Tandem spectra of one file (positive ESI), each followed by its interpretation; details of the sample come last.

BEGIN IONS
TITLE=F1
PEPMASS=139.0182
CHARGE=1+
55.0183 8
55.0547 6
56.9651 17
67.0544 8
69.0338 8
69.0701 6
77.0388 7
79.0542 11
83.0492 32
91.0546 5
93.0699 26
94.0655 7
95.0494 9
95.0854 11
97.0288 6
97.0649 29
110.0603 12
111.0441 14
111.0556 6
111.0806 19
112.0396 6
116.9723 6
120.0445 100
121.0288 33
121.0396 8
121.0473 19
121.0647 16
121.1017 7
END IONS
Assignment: Probably not a sample metabolite as such: calcium adduct ion, CaC4H7N2O+. A better scan would help confirm this. It comes off at 373 s.

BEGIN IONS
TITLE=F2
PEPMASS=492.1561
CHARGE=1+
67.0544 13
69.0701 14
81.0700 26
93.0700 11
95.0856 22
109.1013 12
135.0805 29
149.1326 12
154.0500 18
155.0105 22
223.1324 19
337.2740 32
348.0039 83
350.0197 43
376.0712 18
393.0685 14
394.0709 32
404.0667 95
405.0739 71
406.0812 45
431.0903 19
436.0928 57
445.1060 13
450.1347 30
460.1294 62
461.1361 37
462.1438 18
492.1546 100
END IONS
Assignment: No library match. No confident formula. Mass differences fit CH4O to 460.1294, C4H8 to 436.0928. Small ions: 154.0500 C7H8NO3+, 149.1326 C11H17+, 135.0805 C9H11O+, 109.1013 C8H13+, 95.0856 C7H11+, 93.0700 C7H9+, 81.0700 C6H9+, 69.0701 C5H9+, 67.0544 C5H7+. It comes off at 373 s.

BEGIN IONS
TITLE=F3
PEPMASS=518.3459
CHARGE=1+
149.1326 7 C11H17+
220.0946 100 C10H15NNaO3+
221.0981 5
321.2400 58 C18H34NaO3+ (C10H15NO3 lost)
322.2433 5
518.3456 37 C28H49NNaO6+ (precursor)
END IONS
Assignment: Best ion formula, uncertain: C28H49NNaO6+. It comes off at 373 s.

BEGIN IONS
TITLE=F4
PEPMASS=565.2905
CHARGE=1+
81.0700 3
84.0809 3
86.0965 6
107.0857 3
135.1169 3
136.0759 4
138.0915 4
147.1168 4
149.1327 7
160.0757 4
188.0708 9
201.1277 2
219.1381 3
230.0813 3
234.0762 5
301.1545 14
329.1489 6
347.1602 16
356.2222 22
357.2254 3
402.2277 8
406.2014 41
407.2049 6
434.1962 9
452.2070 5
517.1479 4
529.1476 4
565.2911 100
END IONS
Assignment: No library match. Ranked ion formulas (unconfirmed): C32H41N2O7+ (88% of fragment height). The first would be C32H40N2O7 as [M+H]+. Under C32H41N2O7+: peaks explained: 452.2070 C26H30NO6+, 434.1962 C26H28NO5+, 406.2014 C25H28NO4+, 402.2277 C23H32NO5+, 356.2222 C22H30NO3+, 347.1602 C18H23N2O5+, 329.1489 C18H21N2O4+, 301.1545 C17H21N2O3+, 234.0762 C12H12NO4+, 230.0813 C13H12NO3+, 219.1381 C14H19O2+, 201.1277 C14H17O+, 188.0708 C11H10NO2+, 160.0757 C10H10NO+, 149.1327 C11H17+, 147.1168 C11H15+, 138.0915 C8H12NO+, 136.0759 C8H10NO+, 135.1169 C10H15+, 107.0857 C8H11+, 86.0965 C5H12N+, 84.0809 C5H10N+, 81.0700 C6H9+. It comes off at 374 s.

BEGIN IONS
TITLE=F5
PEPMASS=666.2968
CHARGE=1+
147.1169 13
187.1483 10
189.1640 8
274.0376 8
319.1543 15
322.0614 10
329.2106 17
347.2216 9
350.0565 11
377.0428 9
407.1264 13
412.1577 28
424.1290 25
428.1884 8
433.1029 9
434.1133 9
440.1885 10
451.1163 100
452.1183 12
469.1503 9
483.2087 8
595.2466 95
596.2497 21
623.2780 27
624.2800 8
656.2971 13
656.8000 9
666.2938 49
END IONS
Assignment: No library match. Ranked ion formulas (unconfirmed): C29H48NO16+ (80% of fragment height). Under C29H48NO16+: main product ions: 483.2087 C20H35O13+, 434.1133 C13H24NO15+, 424.1290 C12H26NO15+, 350.0565 C8H16NO14+, 347.2216 C21H31O4+, 329.2106 C21H29O3+, 322.0614 C7H16NO13+, 319.1543 C18H23O5+, 189.1640 C14H21+, 187.1483 C14H19+, 147.1169 C11H15+. It comes off at 374 s.

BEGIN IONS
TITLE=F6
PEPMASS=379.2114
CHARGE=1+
67.0544 3
74.0965 5
81.0700 5 C6H9+
83.0492 5 C5H7O+
91.0541 3
93.0700 3
95.0492 3
95.0856 3
105.0699 7 C8H9+
107.0855 4
109.1014 3
111.0441 100 C6H7O2+
112.0474 4
113.0597 4 C6H9O2+
129.0547 57 C6H9O3+
133.1012 5 C10H13+
145.1012 4
147.1169 45 C11H15+
148.1200 3
165.0911 13 C10H13O2+
226.9508 4
240.9668 14
259.1695 26 C17H23O2+ (C4H8O4 lost)
260.1729 3
281.9933 3
319.1903 19 C19H27O4+ (C2H4O2 lost)
324.0995 3
339.1564 5
END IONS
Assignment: Likely formula C21H30O6 ([M+H]+, ion C21H31O6+). It comes off at 374 s.

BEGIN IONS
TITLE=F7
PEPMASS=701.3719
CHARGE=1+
81.0700 2 C6H9+
95.0494 2 C6H7O+
105.0699 1 C8H9+
107.0855 1 C8H11+
133.1013 1 C10H13+
147.1168 1 C11H15+
149.1323 1 C11H17+
165.0546 3 C9H9O3+
198.1130 1
277.0900 1 C9H18NaO8+
287.1641 11 C18H23O3+
288.1672 2
295.1301 6
301.1437 2 C18H21O4+
319.1542 8 C18H23O5+
320.1570 3
341.1360 1
347.0937 2
355.1517 3
355.1819 3
357.1309 1
365.1065 1 C12H22NaO11+
369.1679 9
370.1717 1
503.2850 2 C25H43O10+ (C8H15NaO4 lost)
539.3195 24 C27H48NaO9+ (C6H10O5 lost)
540.3229 4
701.3710 100 C33H58NaO14+ (precursor)
END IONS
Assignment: Best ion formula, uncertain: C33H58NaO14+. It comes off at 374 s.

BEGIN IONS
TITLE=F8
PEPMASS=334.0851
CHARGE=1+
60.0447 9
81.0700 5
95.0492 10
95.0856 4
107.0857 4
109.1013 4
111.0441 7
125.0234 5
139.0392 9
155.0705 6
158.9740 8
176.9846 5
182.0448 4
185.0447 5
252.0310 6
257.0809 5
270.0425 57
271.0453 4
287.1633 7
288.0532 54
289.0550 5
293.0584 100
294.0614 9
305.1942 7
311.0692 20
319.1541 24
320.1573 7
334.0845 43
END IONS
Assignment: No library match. No confident formula. Small ions: 155.0705 C8H11O3+, 139.0392 C7H7O3+, 111.0441 C6H7O2+, 95.0492 C6H7O+, 81.0700 C6H9+, 60.0447 C2H6NO+. It comes off at 375 s.

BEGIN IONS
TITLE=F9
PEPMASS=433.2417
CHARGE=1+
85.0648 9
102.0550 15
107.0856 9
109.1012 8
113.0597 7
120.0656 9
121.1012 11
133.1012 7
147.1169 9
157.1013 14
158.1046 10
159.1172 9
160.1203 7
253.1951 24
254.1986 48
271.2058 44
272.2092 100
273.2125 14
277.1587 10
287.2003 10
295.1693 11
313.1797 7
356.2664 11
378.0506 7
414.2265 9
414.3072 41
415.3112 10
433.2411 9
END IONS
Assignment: Best ion formula, uncertain: C24H34NO6+. The selected precursor is its M+1 isotope peak. It comes off at 375 s.

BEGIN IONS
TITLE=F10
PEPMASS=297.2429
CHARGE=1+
55.0546 14 C4H7+
57.0702 16 C4H9+
67.0544 50 C5H7+
69.0700 24 C5H9+
71.0493 18 C4H7O+
71.0857 26 C5H11+
81.0700 99 C6H9+
83.0856 23 C6H11+
85.0649 26 C5H9O+
93.0700 21 C7H9+
95.0856 100 C7H11+
97.1013 23 C7H13+
99.0805 35 C6H11O+ (C12H22O2 lost)
107.0857 22 C8H11+ (C10H22O3 lost)
109.1013 57 C8H13+ (C10H20O3 lost)
121.1013 29 C9H13+ (C9H20O3 lost)
123.1169 29 C9H15+ (C9H18O3 lost)
133.1013 12 C10H13+ (C8H20O3 lost)
135.1169 28 C10H15+ (C8H18O3 lost)
137.1327 13 C10H17+ (C8H16O3 lost)
146.9844 14
147.1169 25 C11H15+ (C7H18O3 lost)
149.1328 17 C11H17+ (C7H16O3 lost)
161.1325 14 C12H17+ (C6H16O3 lost)
243.2109 12 C18H27+ (3 H2O lost)
256.2637 32
261.2216 20 C18H29O+ (2 H2O lost)
279.2322 61 C18H31O2+ (H2O lost)
END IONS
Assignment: Tentatively the lipid FA 18:1;O2 (C18H34O4, [M+H-H2O]+). It comes off at 376 s.

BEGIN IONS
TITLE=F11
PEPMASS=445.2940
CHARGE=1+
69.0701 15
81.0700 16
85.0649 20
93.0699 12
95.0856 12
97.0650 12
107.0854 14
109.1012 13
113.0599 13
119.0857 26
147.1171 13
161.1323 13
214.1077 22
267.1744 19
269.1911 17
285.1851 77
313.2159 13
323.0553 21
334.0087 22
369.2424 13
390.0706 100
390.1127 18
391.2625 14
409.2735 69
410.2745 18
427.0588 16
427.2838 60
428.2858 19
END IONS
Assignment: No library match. No confident formula. Mass differences fit H2O to 427.2838, 2 H2O to 409.2735, 3 H2O to 391.2625. Small ions: 161.1323 C12H17+, 147.1171 C11H15+, 119.0857 C9H11+, 113.0599 C6H9O2+, 109.1012 C8H13+, 107.0854 C8H11+, 97.0650 C6H9O+, 95.0856 C7H11+, 93.0699 C7H9+, 85.0649 C5H9O+, 81.0700 C6H9+, 69.0701 C5H9+. It comes off at 376 s.

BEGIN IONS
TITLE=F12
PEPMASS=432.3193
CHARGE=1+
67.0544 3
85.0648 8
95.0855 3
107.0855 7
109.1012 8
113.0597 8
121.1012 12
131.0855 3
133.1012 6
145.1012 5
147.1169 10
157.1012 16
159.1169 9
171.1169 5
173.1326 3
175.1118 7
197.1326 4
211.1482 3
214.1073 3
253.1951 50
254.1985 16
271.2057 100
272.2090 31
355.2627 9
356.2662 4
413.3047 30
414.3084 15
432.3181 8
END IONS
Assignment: Likely formula C27H42O4 ([M+H]+, ion C27H43O4+). The selected precursor is its M+1 isotope peak. It comes off at 377 s.

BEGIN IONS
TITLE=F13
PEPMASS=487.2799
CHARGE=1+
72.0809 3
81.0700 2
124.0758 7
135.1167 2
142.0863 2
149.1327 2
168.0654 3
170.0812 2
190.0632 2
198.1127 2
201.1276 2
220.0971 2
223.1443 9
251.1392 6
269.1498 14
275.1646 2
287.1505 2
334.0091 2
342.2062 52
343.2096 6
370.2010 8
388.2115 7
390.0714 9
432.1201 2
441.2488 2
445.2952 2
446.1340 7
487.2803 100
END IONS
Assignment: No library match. Ranked ion formulas (unconfirmed): C27H39N2O6+ (70% of fragment height). Small ions: 124.0758 C7H10NO+, 72.0809 C4H10N+. It comes off at 378 s.

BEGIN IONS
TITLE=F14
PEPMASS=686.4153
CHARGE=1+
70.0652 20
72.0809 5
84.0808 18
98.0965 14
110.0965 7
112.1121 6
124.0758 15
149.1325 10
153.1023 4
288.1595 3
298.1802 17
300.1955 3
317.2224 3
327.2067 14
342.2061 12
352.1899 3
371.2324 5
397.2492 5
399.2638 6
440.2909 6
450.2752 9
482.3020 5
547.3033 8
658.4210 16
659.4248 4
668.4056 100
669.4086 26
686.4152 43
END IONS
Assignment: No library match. Ranked ion formulas (unconfirmed): C41H56N3O6+ (93% of fragment height). Mass differences fit H2O to 668.4056, CO to 658.4210. Small ions: 149.1325 C11H17+, 124.0758 C7H10NO+, 112.1121 C7H14N+, 110.0965 C7H12N+, 98.0965 C6H12N+, 84.0808 C5H10N+, 72.0809 C4H10N+, 70.0652 C4H8N+. It comes off at 378 s.

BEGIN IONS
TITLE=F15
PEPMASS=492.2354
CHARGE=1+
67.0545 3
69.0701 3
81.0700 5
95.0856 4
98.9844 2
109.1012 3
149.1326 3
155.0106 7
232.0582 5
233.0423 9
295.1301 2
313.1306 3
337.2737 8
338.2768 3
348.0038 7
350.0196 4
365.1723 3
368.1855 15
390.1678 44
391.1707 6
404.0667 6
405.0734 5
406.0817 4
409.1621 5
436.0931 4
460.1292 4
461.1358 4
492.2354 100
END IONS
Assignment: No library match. No confident formula. Small ions: 149.1326 C11H17+, 109.1012 C8H13+, 95.0856 C7H11+, 81.0700 C6H9+, 69.0701 C5H9+, 67.0545 C5H7+. It comes off at 379 s.

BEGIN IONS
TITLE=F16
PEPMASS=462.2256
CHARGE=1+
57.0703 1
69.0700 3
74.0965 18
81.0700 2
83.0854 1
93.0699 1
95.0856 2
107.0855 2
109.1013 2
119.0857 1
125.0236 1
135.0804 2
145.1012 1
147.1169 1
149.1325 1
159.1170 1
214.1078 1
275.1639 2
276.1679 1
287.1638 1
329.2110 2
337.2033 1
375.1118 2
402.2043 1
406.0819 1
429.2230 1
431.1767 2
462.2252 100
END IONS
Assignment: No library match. Ranked ion formulas (unconfirmed): C21H37NO8P+ (82% of fragment height). The first would be C21H36NO8P as [M+H]+. Under C21H37NO8P+: main product ions: 402.2043 C19H33NO6P+, 287.1638 C18H23O3+, 275.1639 C17H23O3+, 214.1078 C10H16NO4+, 159.1170 C12H15+, 149.1325 C11H17+, 147.1169 C11H15+, 145.1012 C11H13+, 135.0804 C9H11O+, 125.0236 C6H5O3+, 119.0857 C9H11+, 109.1013 C8H13+, 107.0855 C8H11+, 95.0856 C7H11+, 93.0699 C7H9+, 83.0854 C6H11+, 81.0700 C6H9+, 74.0965 C4H12N+, 69.0700 C5H9+, 57.0703 C4H9+. It comes off at 379 s.

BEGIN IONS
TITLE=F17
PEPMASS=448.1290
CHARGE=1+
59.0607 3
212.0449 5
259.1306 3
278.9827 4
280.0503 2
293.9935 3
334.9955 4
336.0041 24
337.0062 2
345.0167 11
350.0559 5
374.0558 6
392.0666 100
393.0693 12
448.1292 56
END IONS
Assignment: Likely metal adduct ion. It comes off at 380 s.

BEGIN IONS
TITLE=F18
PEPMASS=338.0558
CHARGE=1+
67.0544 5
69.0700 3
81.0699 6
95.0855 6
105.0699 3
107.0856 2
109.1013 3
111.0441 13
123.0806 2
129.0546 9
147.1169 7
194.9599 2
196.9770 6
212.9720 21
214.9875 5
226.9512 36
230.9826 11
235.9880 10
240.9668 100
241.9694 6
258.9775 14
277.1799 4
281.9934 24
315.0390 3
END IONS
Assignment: Likely inorganic or metal-containing ion. It comes off at 381 s.

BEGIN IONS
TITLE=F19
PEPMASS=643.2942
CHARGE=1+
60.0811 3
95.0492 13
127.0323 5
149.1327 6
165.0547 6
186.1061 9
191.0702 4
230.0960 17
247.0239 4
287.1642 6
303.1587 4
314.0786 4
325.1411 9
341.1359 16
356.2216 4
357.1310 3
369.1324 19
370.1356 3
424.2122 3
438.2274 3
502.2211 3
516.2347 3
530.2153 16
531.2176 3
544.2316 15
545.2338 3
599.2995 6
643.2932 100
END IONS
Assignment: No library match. No confident formula. Small ions: 149.1327 C11H17+, 95.0492 C6H7O+, 60.0811 C3H10N+. It comes off at 382 s.

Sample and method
Source: Alternaria
Instrument: Q Exactive
Study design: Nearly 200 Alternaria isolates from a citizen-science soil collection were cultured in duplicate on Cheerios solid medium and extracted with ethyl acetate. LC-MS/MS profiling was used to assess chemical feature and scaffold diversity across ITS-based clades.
Extract: ethyl acetate
Method: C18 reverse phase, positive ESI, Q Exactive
Material: fungal culture extract
Time: 3 weeks
Title: Chemical and Genetic Fungal Diversity
